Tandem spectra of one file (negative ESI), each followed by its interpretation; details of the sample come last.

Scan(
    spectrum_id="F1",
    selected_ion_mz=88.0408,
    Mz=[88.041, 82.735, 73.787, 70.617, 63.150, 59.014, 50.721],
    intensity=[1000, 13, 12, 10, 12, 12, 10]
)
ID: Best ion formula, uncertain: C3H6NO2-. Possibly formed in the source. Observed at 773 s. CE 40.

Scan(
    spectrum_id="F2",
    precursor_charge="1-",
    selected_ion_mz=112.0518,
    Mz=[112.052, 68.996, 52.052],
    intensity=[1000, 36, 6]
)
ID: The ion is C4H6N3O-. This scan alone may not settle the call. Observed at 776 s. CE 40.

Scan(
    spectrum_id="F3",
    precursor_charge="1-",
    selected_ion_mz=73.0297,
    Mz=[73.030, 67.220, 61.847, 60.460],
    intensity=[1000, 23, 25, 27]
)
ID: The ion is C3H5O2-. This scan alone may not settle the call. Observed at 778 s. CE 40.

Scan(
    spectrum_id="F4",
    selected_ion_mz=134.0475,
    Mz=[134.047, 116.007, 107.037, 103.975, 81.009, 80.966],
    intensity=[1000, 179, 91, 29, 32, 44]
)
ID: The ion is C5H4N5-. Observed at 778 s. CE 40.

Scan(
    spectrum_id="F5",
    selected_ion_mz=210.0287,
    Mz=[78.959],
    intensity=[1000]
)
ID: [M-H]- of C4H10N3O5P, probably Phosphocreatine, CN(CC(=O)O)C(=N)NP(=O)(O)O. Likely class: Carboxylic acids and derivatives. Observed at 780 s. CE 40.
Candidates for C4H10N3O5P [M-H]-, with the chance of each: Phosphocreatine, CN(CC(=O)O)C(=N)NP(=O)(O)O (75%); not listed (25%)
Fragment ions: 78.959 O3P- metaphosphate

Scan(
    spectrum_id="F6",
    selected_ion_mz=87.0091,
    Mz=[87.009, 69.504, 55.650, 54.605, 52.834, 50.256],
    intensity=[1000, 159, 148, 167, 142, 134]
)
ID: Best ion formula, uncertain: C3H3O3-. This scan alone may not settle the call. Observed at 781 s. CE 40.

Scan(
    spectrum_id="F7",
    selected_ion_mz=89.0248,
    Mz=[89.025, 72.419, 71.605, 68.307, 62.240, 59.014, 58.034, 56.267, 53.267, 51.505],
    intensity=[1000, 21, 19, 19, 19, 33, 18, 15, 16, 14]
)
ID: The ion is C3H5O3-. This scan alone may not settle the call. Observed at 783 s. CE 40.

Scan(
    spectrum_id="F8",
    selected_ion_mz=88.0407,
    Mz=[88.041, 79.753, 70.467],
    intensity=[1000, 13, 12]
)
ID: Best ion formula, uncertain: C3H6NO2-. This scan alone may not settle the call. Observed at 785 s. CE 40.

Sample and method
Organism or sample type: Mus musculus
Mass spectrometer: Thermo Q Exactive Plus Orbitrap
This injection: material: bone marrow-derived macrophages; genotype: wild type; treatment: untreated; chromatography: HILIC; XBridge Amide (100 x 4.6mm, 3.5um)
Study: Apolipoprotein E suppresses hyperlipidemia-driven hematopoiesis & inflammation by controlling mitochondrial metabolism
